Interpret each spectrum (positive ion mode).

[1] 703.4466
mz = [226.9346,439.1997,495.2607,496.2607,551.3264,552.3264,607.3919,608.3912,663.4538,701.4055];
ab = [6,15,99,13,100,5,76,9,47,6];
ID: Ion formula probably C42H65NaO5P+. Estimated probability 0.87. tR 8.5 min.
Assigned peaks: m/z 663.4538 C42H64O4P+ (loss of HNaO); m/z 607.3919 C38H56O4P+ (loss of C4H9NaO); m/z 551.3264 C32H49NaO4P+; m/z 439.1997 C24H33NaO4P+

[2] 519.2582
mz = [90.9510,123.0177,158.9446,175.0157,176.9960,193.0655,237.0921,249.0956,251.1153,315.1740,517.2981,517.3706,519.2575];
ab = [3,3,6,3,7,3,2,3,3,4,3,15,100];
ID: Ion formula probably C27H34F3N4O3+. This scan alone may not settle the call. tR 8.8 min.

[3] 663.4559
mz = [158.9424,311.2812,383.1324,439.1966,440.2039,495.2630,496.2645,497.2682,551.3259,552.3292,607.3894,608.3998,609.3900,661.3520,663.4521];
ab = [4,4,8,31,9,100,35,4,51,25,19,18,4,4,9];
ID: Composition C42H64O4P+; not identified further. This scan alone may not settle the call. tR 8.4 min.

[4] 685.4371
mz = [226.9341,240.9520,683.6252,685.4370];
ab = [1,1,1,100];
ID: Composition C42H63NaO4P+; not identified further. This ion alone may not settle the call. tR 8.9 min.

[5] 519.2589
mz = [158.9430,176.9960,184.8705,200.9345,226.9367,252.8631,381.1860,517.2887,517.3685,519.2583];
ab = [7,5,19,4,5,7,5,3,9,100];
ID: Ion formula probably C27H34F3N4O3+. This scan alone may not settle the call. tR 9.2 min.

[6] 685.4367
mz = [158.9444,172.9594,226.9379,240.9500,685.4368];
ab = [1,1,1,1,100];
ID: Ion formula probably C42H63NaO4P+. This ion alone may not settle the call. tR 9.0 min.

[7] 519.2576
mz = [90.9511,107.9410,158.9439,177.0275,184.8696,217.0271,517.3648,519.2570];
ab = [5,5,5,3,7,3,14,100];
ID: Ion formula probably C27H34F3N4O3+. This scan alone may not settle the call. tR 9.1 min.

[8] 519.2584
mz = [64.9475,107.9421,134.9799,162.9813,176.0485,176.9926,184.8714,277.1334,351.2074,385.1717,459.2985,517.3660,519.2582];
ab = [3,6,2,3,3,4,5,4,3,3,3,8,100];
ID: Ion formula probably C26H40NaO9+. This scan alone may not settle the call. tR 9.1 min.

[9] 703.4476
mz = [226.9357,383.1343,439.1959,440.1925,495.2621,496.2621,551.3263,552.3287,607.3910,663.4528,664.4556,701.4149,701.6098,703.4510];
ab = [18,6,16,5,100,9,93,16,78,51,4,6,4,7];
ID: Ion formula probably C42H65NaO5P+. Estimated probability 0.87. tR 8.5 min.
Assigned peaks: m/z 703.4510 precursor; m/z 607.3910 C38H56O4P+ (loss of C4H9NaO); m/z 551.3263 C32H49NaO4P+; m/z 495.2621 C28H41NaO4P+

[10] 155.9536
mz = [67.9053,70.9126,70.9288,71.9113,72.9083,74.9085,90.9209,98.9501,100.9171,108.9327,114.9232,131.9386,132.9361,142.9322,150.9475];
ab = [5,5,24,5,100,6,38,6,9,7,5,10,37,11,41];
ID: Likely inorganic or metal-containing ion. Estimated probability 0.80. tR 9.4 min.

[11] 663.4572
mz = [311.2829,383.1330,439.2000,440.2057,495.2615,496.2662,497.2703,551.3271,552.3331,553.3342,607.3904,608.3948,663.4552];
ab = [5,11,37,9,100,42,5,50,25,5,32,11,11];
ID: Ion formula probably C42H64O4P+. This scan alone may not settle the call. tR 8.5 min.

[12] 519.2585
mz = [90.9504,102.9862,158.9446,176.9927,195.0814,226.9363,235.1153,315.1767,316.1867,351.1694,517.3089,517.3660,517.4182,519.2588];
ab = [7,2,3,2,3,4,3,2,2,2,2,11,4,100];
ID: Composition C27H34F3N4O3+; not identified further. tR 8.8 min.

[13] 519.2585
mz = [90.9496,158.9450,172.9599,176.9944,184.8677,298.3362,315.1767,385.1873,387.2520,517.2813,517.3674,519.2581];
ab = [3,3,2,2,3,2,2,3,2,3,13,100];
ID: Ion formula probably C27H34F3N4O3+. This scan alone may not settle the call. tR 9.0 min.

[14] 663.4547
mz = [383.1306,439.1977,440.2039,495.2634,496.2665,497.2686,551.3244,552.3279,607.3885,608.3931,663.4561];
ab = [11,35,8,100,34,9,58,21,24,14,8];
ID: Composition C42H64O4P+; not identified further. This scan alone may not settle the call. tR 8.5 min.

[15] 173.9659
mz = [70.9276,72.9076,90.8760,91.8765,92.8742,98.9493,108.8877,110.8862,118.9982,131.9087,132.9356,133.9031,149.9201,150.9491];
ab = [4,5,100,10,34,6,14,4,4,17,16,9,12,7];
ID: Likely inorganic or metal-containing ion. Estimated probability 0.80. tR 9.4 min.

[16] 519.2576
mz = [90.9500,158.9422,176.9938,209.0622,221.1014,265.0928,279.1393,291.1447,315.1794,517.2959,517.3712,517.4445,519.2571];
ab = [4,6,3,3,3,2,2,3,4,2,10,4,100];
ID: Ion formula probably C27H34F3N4O3+. This scan alone may not settle the call. tR 8.9 min.

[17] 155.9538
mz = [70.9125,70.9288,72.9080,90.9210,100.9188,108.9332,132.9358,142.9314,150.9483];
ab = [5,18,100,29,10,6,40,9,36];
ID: Likely inorganic or metal-containing ion. Estimated probability 0.80. tR 9.5 min.

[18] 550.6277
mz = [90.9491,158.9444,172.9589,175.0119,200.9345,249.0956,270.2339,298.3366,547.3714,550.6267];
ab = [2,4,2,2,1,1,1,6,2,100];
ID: Likely inorganic or metal-containing ion. This scan alone may not settle the call. Estimated probability 0.78. tR 8.3 min.

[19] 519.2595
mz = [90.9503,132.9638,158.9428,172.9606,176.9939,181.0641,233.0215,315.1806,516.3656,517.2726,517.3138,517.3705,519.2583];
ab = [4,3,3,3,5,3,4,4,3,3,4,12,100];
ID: Ion formula probably C27H34F3N4O3+. This scan alone may not settle the call. tR 8.9 min.

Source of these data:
Organism: Staphylococcus sp.
MS platform: impact HD
Preparation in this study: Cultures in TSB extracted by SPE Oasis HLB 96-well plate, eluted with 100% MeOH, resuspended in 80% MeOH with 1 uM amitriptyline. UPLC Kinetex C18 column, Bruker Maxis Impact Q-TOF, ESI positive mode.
Sample: setting: human skin isolate; medium: TSB; extract: SPE HLB, 100% MeOH elution; material: culture extract of skin isolate
Title: Human Skin Microbiome Isolates
Repository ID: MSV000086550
